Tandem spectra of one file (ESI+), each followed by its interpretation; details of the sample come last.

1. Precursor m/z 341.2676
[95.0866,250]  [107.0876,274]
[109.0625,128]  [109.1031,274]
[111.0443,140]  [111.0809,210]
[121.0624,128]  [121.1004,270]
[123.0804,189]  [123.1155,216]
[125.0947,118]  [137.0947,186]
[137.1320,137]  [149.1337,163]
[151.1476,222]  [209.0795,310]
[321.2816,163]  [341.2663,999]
Low-mass fragments fit 149.1337 C11H17+, 137.1320 C10H17+, 95.0866 C7H11+. Retention time: 334 s.

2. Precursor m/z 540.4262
[102.0919,118][C5H12NO+]  [123.1171,178][C9H15+]
[283.2640,329][C18H35O2+]  [284.2668,66]
[340.3218,999][C21H42NO2+]  [341.3247,245]
[366.3387,62][C23H44NO2+]  [540.4266,223][C31H58NO6+ precursor]
Ion C31H58NO6+, likely [M+H]+ of C31H57NO6; structure open. Likely class: Fatty Acyls. (p = 0.81). Retention time: 318 s.
Chance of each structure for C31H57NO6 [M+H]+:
  0.23 CCCCCCCCCCCCCCCC(=O)OCCN1C(C)(C)CC(OC(=O)CCC(=O)O)CC1(C)C (in silico)
  0.77 something else

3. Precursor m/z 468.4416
[102.0917,137][C5H12NO+]  [311.2956,665][C20H39O2+]
[312.2995,160]  [328.3236,152][C20H42NO2+]
[368.3533,999][C23H46NO2+]  [369.3571,265]
[468.4423,573][C29H58NO3+ precursor]
Tentatively CCCCCCCCCCCCCCCCCC(=O)OCCN1C(C)(C)CC(O)CC1(C)C or a related isomer (C29H57NO3, [M+H]+). Likely class: Fatty Acyls. (p = 0.62). Retention time: 332 s.
Chance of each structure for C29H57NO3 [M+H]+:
  0.62 CCCCCCCCCCCCCCCCCC(=O)OCCN1C(C)(C)CC(O)CC1(C)C
  0.38 something else

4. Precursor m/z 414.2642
[93.0703,226][C7H9+]  [119.0856,195][C9H11+]
[121.1025,298]  [123.1157,240]
[135.1161,205][C10H15+]  [140.0338,554][C6H6NO3+]
[144.0664,296][C6H10NO3+]  [147.1168,187][C11H15+]
[156.0661,173][C7H10NO3+]  [159.1161,324][C12H15+]
[161.1321,190][C12H17+]  [170.0458,728][C7H8NO4+]
[188.0556,999]  [189.1653,174][C14H21+]
[196.0997,335]  [215.1791,477][C16H23+]
[396.2604,174]  [414.2662,350][C25H36NO4+ precursor]
Ion C25H36NO4+, likely [M+H]+ of C25H35NO4; structure open. (p = 0.97). Retention time: 319 s.
Chance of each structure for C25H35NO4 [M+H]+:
  0.48 Phomasetin, CC=CC=CC1C(C)=CC2CC(C)CCC2C1(C)C(O)=C1C(=O)C(CO)N(C)C1=O
  0.16 Coniosetin, CC=CC=CC1C(C)=CC2CC(C)CCC2C1(C)C(O)=C1C(=O)C(C(C)O)N=C1O
  0.36 something else

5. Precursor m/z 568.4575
[102.0917,117][C5H12NO+]  [123.1172,138][C9H15+]
[283.2641,290][C18H35O2+]  [284.2657,51]
[340.3221,999][C21H42NO2+]  [341.3254,209]
[366.3393,49][C23H44NO2+]  [368.3523,72][C23H46NO2+]
[568.4589,202][C33H62NO6+ precursor]
Ion C33H62NO6+, likely [M+H]+ of C33H61NO6; structure open. This scan alone may not settle the call. (p = 0.78). Retention time: 341 s.
Chance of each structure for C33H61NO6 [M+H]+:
  0.15 CCCCCCCCCCCCCCCCCC(=O)OCCN1C(C)(C)CC(OC(=O)CCC(=O)O)CC1(C)C (in silico)
  0.85 something else

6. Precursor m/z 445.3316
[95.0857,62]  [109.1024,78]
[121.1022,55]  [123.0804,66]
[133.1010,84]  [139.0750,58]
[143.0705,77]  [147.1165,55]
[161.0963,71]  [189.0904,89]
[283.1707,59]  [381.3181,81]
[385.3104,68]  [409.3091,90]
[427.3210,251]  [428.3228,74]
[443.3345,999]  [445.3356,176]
Ion C28H45O4+, likely [M+H]+ of C28H44O4; structure open. Some main peaks are unassigned, so the spectrum may be mixed. Retention time: 351 s.

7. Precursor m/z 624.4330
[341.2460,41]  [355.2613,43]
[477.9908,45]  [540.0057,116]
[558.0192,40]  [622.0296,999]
Ion formula C32H58N5O7+; adduct and structure open. This scan alone may not settle the call. Some main peaks are unassigned, so the spectrum may be mixed. Retention time: 306 s.

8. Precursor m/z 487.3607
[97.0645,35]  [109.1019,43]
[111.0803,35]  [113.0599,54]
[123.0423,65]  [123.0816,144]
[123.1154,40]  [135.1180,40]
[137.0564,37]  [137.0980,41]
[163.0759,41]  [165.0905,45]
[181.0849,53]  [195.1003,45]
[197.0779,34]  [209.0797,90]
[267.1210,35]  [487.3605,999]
Low-mass fragments fit 135.1180 C10H15+, 109.1019 C8H13+. Retention time: 350 s.

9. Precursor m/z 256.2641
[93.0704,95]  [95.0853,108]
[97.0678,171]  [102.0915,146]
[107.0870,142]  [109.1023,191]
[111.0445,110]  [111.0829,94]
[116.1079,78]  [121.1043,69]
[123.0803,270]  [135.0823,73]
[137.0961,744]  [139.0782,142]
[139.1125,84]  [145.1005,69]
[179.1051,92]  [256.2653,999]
Ion C16H34NO+, likely [M+H]+ of C16H33NO; structure open. Retention time: 355 s.

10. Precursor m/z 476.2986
[97.0624,23][C4H10NaO+]  [109.1006,19][C8H13+]
[113.0588,27]  [121.1012,16][C9H13+]
[123.0420,43]  [123.0813,22]
[123.1155,21]  [124.0520,15][C7H8O2+•]
[125.0581,16][C5H10NaO2+]  [149.0948,16][C8H14NaO+]
[157.1000,18]  [185.0801,29][C9H13O4+]
[193.0871,22][C11H13O3+]  [420.2337,58][C21H35NNaO6+ (C4H8 lost)]
[421.2425,28][C21H36NNaO6+•]  [473.3442,50]
[474.2834,119]  [476.2990,999][C25H43NNaO6+ precursor]
Tentative composition C25H43NNaO6+. (p = 0.55). Retention time: 353 s.

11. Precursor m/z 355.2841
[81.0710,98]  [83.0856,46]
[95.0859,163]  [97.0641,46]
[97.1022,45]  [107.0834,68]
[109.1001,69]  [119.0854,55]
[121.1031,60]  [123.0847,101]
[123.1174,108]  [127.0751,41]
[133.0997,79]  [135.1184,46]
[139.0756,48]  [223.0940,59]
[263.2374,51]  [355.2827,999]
Ion C21H39O4+, likely [M+H]+ of C21H38O4; structure open. Retention time: 347 s.

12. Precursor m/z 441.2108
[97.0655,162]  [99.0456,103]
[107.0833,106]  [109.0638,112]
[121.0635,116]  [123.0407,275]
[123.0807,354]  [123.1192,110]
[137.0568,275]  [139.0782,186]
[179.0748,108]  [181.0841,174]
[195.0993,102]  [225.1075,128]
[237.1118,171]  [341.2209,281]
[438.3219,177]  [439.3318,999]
Tentative composition C20H34NaO9+. This scan alone may not settle the call. Retention time: 271 s.

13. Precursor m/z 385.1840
[97.0661,169]  [109.0653,748][C7H9O+]
[111.0813,98][C7H11O+]  [121.0623,89]
[123.0421,287]  [123.0806,271]
[125.0204,96]  [125.0601,190][C7H9O2+]
[135.0432,89]  [135.0806,125][C9H11O+]
[137.0571,187]  [137.0982,131]
[153.0546,519][C8H9O3+]  [181.0497,999][C9H9O4+]
[181.0820,143]  [183.0655,160][C9H11O4+]
[237.1128,89]  [255.1203,320]
Tentative composition C19H29O8+. This scan alone may not settle the call. (p = 0.57). Retention time: 357 s.

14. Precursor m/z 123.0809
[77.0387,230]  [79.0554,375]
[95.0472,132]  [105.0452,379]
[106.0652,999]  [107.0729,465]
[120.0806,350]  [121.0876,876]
Mass differences fit C2H6O to 77.0387. Low-mass fragments fit 79.0554 C6H7+, 77.0387 C6H5+. Retention time: 357 s.

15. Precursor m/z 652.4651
[86.0974,264][C5H12N+]  [203.1396,152][C9H19N2O3+]
[238.1816,303][C14H24NO2+]  [256.1921,218][C14H26NO3+]
[337.2511,236]  [355.2606,999][C19H35N2O4+]
[356.2639,201]  [369.2762,383][C20H37N2O4+]
[426.3334,213][C23H44N3O4+]  [440.3128,306][C23H42N3O5+]
[468.3456,458][C25H46N3O5+]  [482.3604,180][C26H48N3O5+]
[511.3840,162][C27H51N4O5+]  [539.3816,153][C28H51N4O6+]
[553.3974,421][C29H53N4O6+ (C5H9NO lost)]  [554.4007,151]
[624.4705,234][C33H62N5O6+ (CO lost)]  [652.4685,221][C34H62N5O7+ precursor]
Ion C34H62N5O7+, likely [M+H]+ of C34H61N5O7; structure open. (p = 0.74). Retention time: 322 s.

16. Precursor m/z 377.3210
[69.0726,111]  [81.0709,103][C6H9+]
[83.0861,88][C6H11+]  [107.0846,112]
[149.1332,86][C11H17+]  [155.0859,89][C12H11+]
[157.1013,999][C12H13+]  [158.1055,147]
[159.1171,489][C12H15+]  [183.1163,106][C14H15+]
[197.1333,127][C15H17+]  [209.1352,114]
[211.1506,106]  [237.1641,84][C18H21+]
[251.1805,213][C19H23+]  [252.1861,223][C19H24+•]
[253.1936,143]  [377.3202,474][C28H41+ precursor]
Tentative composition C28H41+. (p = 0.75). Retention time: 355 s.

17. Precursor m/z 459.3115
[95.0855,197][C7H11+]  [121.1016,168][C9H13+]
[123.0412,154]  [123.0808,146]
[135.1169,187][C10H15+]  [145.1005,172][C11H13+]
[147.1166,155][C11H15+]  [149.1328,971][C11H17+]
[163.1482,247][C12H19+]  [191.1066,410][C12H15O2+]
[199.1490,147][C15H19+]  [219.2120,256][C16H27+]
[231.1410,158]  [245.1562,305]
[315.2330,999][C21H31O2+]  [316.2359,198]
[457.3124,168]  [457.3486,171]
Ion C28H43O5+, likely [M+H]+ of C28H42O5; structure open. (p = 0.82). Retention time: 358 s.
Chance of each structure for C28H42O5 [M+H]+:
  0.19 Chaxine B, CC(C)C(C)C=CC(C)C1CCC2C(=CC(=O)OC3(C)CCC(O)CC3=O)C(=O)CCC21C
  0.81 something else

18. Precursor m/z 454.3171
[107.0485,103][C7H7O+]  [123.0423,111]
[136.0741,245]  [149.0964,482][C10H13O+]
[150.0988,108]  [151.1118,153][C10H15O+]
[154.0866,125][C8H12NO2+]  [176.1068,424][C11H14NO+]
[177.0969,105]  [178.1249,459]
[179.0708,128][C10H11O3+]  [204.1028,314][C12H14NO2+]
[206.0820,227][C11H12NO3+]  [209.0798,132]
[222.1122,234][C12H16NO3+]  [248.0917,241][C13H14NO4+]
[250.1074,999]  [251.1141,112][C13H17NO4+•]
Tentative composition C25H44NO6+. This ion alone may not settle the call. (p = 0.69). Retention time: 353 s.

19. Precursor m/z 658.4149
[97.0657,23][C6H9O+]  [123.0423,56]
[123.0818,46]  [137.0561,30]
[181.0826,37][C5H13N2O5+]  [184.0753,85][C12H10NO+]
[195.1018,32][C11H15O3+]  [209.0788,39]
[255.1231,36]  [369.1796,29]
[442.3093,24]  [488.3098,43]
[506.2605,40]  [514.3516,22]
[559.3458,322][C28H48N4NaO6+ (C5H9NO lost)]  [560.3531,91][C30H51NNaO7+ (C3H6N4 lost)]
[561.3520,43]  [658.4150,999][C33H57N5NaO7+ precursor]
Ion C33H57N5NaO7+, likely [M+Na]+ of C33H57N5O7; structure open. Likely class: Peptidomimetics. This ion alone may not settle the call. (p = 0.87). Retention time: 308 s.

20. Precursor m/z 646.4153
[101.0604,55][C5H9O2+]  [111.0805,43][C7H11O+]
[123.0419,89]  [123.0812,122]
[137.0593,78]  [137.0977,55]
[181.0845,49][C8H14NaO3+]  [195.1003,81][C9H16NaO3+]
[197.0812,58]  [235.1326,58][C14H19O3+]
[237.1113,56]  [255.1201,51]
[295.1493,47]  [313.1630,58]
[329.1571,65]  [547.3463,229]
[548.3492,64]  [646.4160,999][C32H57N5NaO7+ precursor]
Tentative composition C32H57N5NaO7+. This ion alone may not settle the call. (p = 0.66). Retention time: 306 s.

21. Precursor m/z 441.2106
[83.0881,367]  [99.0469,404]
[107.0848,575][C8H11+]  [109.1019,746][C8H13+]
[119.0839,381]  [121.1022,338][C9H13+]
[123.0420,999]  [123.0825,630]
[135.0817,383][C9H11O+]  [137.0585,540]
[137.1308,322]  [139.0760,424][C8H11O2+]
[179.0695,381][C10H11O3+]  [181.0848,486][C8H14NaO3+]
[191.1047,454][C10H16NaO2+]  [209.0792,360]
[237.1108,500]  [441.2099,342][C20H34NaO9+ precursor]
Ion C20H34NaO9+, likely [M+Na]+ of C20H34O9; structure open. This scan alone may not settle the call. (p = 0.73). Retention time: 331 s.

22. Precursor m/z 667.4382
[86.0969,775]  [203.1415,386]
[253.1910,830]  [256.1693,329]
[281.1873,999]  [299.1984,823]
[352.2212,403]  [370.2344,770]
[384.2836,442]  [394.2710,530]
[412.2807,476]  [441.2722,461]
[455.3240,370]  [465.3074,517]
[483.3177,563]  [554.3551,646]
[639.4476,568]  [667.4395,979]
Low-mass fragments fit 86.0969 C5H12N+. Often a marker: 86.0969 (leucine or isoleucine immonium); isomers are possible. Retention time: 275 s.

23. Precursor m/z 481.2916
[107.0873,148]  [109.0664,122]
[111.0779,116][C5H12NaO+]  [121.0632,124][C6H10NaO+]
[123.0430,207]  [123.0780,153]
[137.0594,141]  [137.0957,125][C9H13O+]
[177.0898,153][C9H14NaO2+]  [209.0799,181]
[235.1260,119]  [251.1227,162]
[267.1201,167][C12H20NaO5+]  [295.1521,133][C14H24NaO5+]
[355.2269,664]  [356.2263,143]
[479.2999,125]  [481.2911,999][C28H42NaO5+ precursor]
Ion C28H42NaO5+, likely [M+Na]+ of C28H42O5; structure open. This scan alone may not settle the call. (p = 0.70). Retention time: 359 s.
Chance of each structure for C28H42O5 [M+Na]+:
  0.26 Chaxine B, CC(C)C(C)C=CC(C)C1CCC2C(=CC(=O)OC3(C)CCC(O)CC3=O)C(=O)CCC21C
  0.74 something else

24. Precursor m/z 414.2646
[95.0863,161][C7H11+]  [119.0851,283][C9H11+]
[121.1013,255][C9H13+]  [126.0551,157][C6H8NO2+]
[135.1169,160][C10H15+]  [140.0334,689][C6H6NO3+]
[144.0660,303][C6H10NO3+]  [145.1020,178][C11H13+]
[152.0344,216][C7H6NO3+]  [156.0670,262]
[159.1160,308]  [170.0450,721][C7H8NO4+]
[188.0556,999]  [196.0966,371][C10H14NO3+]
[200.0929,163][C9H14NO4+]  [215.1805,641][C16H23+]
[396.2532,188][C25H34NO3+ (H2O lost)]  [414.2645,260][C25H36NO4+ precursor]
Ion C25H36NO4+, likely [M+H]+ of C25H35NO4; structure open. (p = 0.98). Retention time: 352 s.
Chance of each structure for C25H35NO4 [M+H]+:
  0.48 Phomasetin, CC=CC=CC1C(C)=CC2CC(C)CCC2C1(C)C(O)=C1C(=O)C(CO)N(C)C1=O
  0.16 Coniosetin, CC=CC=CC1C(C)=CC2CC(C)CCC2C1(C)C(O)=C1C(=O)C(C(C)O)N=C1O
  0.36 something else

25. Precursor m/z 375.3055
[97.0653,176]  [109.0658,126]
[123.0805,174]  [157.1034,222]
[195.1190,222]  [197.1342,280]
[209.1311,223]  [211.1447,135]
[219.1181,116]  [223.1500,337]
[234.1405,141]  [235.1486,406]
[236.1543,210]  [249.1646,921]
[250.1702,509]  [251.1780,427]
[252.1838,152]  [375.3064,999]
Tentative composition C28H39+. This ion alone may not settle the call. Retention time: 326 s.

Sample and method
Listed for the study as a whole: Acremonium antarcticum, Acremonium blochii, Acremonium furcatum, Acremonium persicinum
MS platform: impact HD
Preparation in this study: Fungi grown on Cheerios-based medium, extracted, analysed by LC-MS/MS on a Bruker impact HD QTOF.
Run details: medium: Cheerios-based medium; method: LC-MS/MS, Bruker impact HD
Dataset: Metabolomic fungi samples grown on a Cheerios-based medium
